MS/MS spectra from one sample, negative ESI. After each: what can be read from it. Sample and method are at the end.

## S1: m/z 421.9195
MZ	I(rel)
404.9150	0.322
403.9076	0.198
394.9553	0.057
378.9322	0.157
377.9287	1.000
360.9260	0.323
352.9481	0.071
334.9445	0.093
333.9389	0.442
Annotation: Reads as inorganic or metal-containing ion. Collision energy 35.

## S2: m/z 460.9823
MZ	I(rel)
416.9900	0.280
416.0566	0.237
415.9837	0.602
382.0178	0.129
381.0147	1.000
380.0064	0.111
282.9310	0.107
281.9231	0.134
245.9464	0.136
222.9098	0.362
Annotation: Reads as inorganic or metal-containing ion. Collision energy 35.

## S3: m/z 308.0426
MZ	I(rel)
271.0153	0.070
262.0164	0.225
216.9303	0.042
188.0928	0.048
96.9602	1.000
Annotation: Reads as inorganic or metal-containing ion. Collision energy 35.

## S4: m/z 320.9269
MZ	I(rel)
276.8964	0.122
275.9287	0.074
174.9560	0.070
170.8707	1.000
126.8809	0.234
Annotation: Reads as inorganic or metal-containing ion. Collision energy 35.

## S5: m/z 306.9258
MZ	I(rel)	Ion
263.8661	0.042
238.9122	0.070
216.9301	1.000	C7H3BrFO2-
144.9455	0.062
Annotation: Tentative composition C9H5BrFO6-. Collision energy 35.
Ranked candidates for C8H4BrFO4 [M+HCOO]-: 2-bromo-5-fluoroterephthalic acid, O=C(O)c1cc(Br)c(C(=O)O)cc1F (14%) | something else (86%)

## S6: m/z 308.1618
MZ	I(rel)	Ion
290.1506	0.179	C15H20N3O3-
265.1749	0.093
264.1714	1.000	C14H22N3O2-
Annotation: Tentative composition C15H22N3O4-. Collision energy 35.

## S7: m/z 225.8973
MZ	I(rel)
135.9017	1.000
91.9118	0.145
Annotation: Reads as inorganic or metal-containing ion. Collision energy 35.

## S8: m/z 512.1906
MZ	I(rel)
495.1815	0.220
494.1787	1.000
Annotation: Likely formula C26H26F3N5O3 ([M-H]-, ion C26H25F3N5O3-). Collision energy 35.

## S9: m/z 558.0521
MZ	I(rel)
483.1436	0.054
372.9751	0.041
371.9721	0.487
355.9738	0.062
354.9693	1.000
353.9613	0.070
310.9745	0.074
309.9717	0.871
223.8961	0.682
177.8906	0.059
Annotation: Reads as inorganic or metal-containing ion. Collision energy 35.

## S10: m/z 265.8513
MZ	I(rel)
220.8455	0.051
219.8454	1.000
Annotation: Reads as inorganic or metal-containing ion. Collision energy 35.

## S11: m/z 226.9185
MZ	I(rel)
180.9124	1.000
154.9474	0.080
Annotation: Reads as inorganic or metal-containing ion. Collision energy 35.

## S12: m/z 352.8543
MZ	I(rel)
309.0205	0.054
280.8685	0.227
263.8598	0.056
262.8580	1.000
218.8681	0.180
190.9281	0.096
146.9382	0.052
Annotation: Reads as inorganic or metal-containing ion. Collision energy 35.

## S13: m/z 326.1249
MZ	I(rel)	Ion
308.1136	0.043	C15H18NO6-
278.1032	0.479	C14H16NO5-
266.1033	0.077	C13H16NO5-
237.0962	0.086
236.0927	1.000	C12H14NO4-
206.0821	0.052	C11H12NO3-
190.9282	0.048
165.0749	0.043
164.0716	0.764	C9H10NO2-
101.0244	0.052	C4H5O3-
Annotation: Tentative composition C15H20NO7-. Collision energy 35.

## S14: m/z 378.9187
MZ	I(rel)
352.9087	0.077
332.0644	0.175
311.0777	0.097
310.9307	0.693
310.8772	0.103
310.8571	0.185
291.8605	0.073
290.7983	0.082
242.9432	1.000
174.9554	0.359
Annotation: Reads as inorganic or metal-containing ion. Collision energy 35.

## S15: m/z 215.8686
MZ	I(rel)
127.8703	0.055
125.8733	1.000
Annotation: Reads as inorganic or metal-containing ion. Collision energy 35.

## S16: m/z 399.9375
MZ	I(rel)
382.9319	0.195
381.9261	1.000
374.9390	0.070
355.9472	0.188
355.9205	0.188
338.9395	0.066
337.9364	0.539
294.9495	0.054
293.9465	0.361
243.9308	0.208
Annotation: Reads as inorganic or metal-containing ion. Collision energy 35.

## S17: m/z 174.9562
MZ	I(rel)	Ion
155.9154	0.045
146.9611	1.000	H5O5P2-
Annotation: Tentative composition CH5O6P2-. Collision energy 35.
Ranked candidates for CH6O6P2 [M-H]-: Medronic acid, O=P(O)(O)CP(=O)(O)O (41%) | something else (59%)

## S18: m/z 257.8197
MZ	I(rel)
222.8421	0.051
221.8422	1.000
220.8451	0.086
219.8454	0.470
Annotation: Reads as inorganic or metal-containing ion. Collision energy 35.

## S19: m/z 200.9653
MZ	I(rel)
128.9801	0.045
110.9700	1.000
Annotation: Reads as inorganic or metal-containing ion. Collision energy 35.

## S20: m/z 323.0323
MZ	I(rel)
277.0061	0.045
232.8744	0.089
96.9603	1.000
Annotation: Reads as inorganic or metal-containing ion. Collision energy 35.

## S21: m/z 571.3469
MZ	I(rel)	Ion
554.3381	0.180
553.3351	1.000	C26H45N6O7-
535.3250	0.053	C26H43N6O6-
444.3020	0.123
443.2987	0.805	C20H39N6O5-
425.2885	0.051	C20H37N6O4-
340.1880	0.393	C16H26N3O5-
230.1514	0.119	C10H20N3O3-
212.1410	0.048	C10H18N3O2-
Annotation: Tentative composition C26H47N6O8-. Collision energy 35.

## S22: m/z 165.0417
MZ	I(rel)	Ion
148.0482	0.059
147.0448	0.560
136.9321	0.546
126.0307	0.152	C4H4N3O2-
120.0453	0.086
108.0201	1.000	C4H2N3O-
96.9601	0.049
Annotation: Tentatively 1-Methylxanthine, Cn1c(=O)[nH]c2nc[nH]c2c1=O (C6H6N4O2, [M-H]-). Collision energy 35.
Ranked candidates for C6H6N4O2 [M-H]-: 1-Methylxanthine, Cn1c(=O)[nH]c2nc[nH]c2c1=O (54%) | 1-methyl-7,9-dihydropurine-6,8-dione, Cn1cnc2[nH]c(=O)[nH]c2c1=O (6%) | something else (40%)

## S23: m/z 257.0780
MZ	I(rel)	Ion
215.0754	0.072
214.0720	1.000	C9H12NO5-
Annotation: Tentative composition C10H13N2O6-. Collision energy 35.
Ranked candidates for C10H14N2O6 [M-H]-: 5-Hydroxymethyl-deoxyuridine, O=c1[nH]c(=O)n(C2CC(O)C(CO)O2)cc1CO (13%) | something else (87%)

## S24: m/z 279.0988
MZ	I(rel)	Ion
262.0916	0.141
261.0880	1.000	C13H13N2O4-
164.0718	0.076	C9H10NO2-
Annotation: Tentative composition C13H15N2O5-. Collision energy 35.

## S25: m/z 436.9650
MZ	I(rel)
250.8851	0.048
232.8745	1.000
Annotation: Reads as inorganic or metal-containing ion. Collision energy 35.

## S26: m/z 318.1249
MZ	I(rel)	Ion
302.1017	0.068
301.0982	0.504	C19H13N2O2-
275.1383	0.135
274.1348	1.000	C18H16N3-
258.1118	0.080
257.1083	0.574	C18H13N2-
245.1083	0.146	C17H13N2-
243.0927	0.419	C17H11N2-
232.0962	0.077
231.0927	0.604	C16H11N2-
Annotation: Likely 2-amino-3-[2-(1H-indol-3-yl)-1H-indol-3-yl]propanoic acid, NC(Cc1c(-c2c[nH]c3ccccc23)[nH]c2ccccc12)C(=O)O (C19H17N3O2, [M-H]-). Class: Indoles and derivatives. Collision energy 35.
Ranked candidates for C19H17N3O2 [M-H]-: 2-amino-3-[2-(1H-indol-3-yl)-1H-indol-3-yl]propanoic acid, NC(Cc1c(-c2c[nH]c3ccccc23)[nH]c2ccccc12)C(=O)O (74%) | 2-amino-3-[1-(1H-indol-3-yl)indol-3-yl]propanoic acid, NC(Cc1cn(-c2c[nH]c3ccccc23)c2ccccc12)C(=O)O (4%) | something else (22%)

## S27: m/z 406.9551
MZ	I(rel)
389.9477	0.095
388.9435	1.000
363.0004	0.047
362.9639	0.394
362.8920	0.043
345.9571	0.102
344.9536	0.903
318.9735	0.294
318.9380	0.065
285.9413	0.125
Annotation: Reads as inorganic or metal-containing ion. Collision energy 35.

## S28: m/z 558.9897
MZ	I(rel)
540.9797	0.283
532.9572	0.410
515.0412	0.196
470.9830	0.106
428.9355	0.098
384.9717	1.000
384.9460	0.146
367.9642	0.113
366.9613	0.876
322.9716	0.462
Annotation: Reads as inorganic or metal-containing ion. Collision energy 35.

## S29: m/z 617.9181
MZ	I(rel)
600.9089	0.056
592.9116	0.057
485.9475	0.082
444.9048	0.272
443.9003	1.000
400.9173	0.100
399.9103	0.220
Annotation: Reads as inorganic or metal-containing ion. Collision energy 35.

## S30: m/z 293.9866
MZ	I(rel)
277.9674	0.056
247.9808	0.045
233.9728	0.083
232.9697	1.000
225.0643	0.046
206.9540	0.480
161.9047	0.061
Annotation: Reads as inorganic or metal-containing ion. Collision energy 35.
